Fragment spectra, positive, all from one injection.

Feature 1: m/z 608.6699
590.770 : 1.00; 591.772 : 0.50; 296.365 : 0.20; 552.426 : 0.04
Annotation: Tentative composition C41H86NO+. RT 76.0 min.

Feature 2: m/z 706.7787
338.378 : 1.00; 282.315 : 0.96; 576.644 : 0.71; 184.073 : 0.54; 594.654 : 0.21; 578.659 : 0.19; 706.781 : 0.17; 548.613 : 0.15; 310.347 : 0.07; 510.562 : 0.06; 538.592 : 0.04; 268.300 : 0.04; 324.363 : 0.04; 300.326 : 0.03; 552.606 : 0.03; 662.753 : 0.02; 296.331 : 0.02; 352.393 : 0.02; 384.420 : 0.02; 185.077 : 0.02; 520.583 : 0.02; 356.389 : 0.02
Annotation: Tentative formulas, best first: C48H100NO+ (score 0.37, explains 88%). RT 76.5 min.

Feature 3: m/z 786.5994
184.061 : 1.00 C8H10NO4+; 728.641 : 0.13; 768.839 : 0.08; 767.827 : 0.03; 726.731 : 0.02; 645.755 : 0.02; 769.736 : 0.02; 504.531 : 0.02; 727.626 : 0.02; 522.509 : 0.02; 417.480 : 0.01; 392.453 : 0.01
Annotation: Tentative composition C44H85NO8P+. This scan alone may not settle the call. RT 76.5 min.

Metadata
Sample origin: Homo sapiens
Acquired on: LTQ Orbitrap Velos
Sample metadata: time: 0 h; material: primary human airway epithelial cells; treatment: icMERS-CoV infection; method: lipidomics, positive mode, LC-MS/MS, LTQ Orbitrap Velos; extract: MPLEx chloroform/methanol, lipid phase
Dataset: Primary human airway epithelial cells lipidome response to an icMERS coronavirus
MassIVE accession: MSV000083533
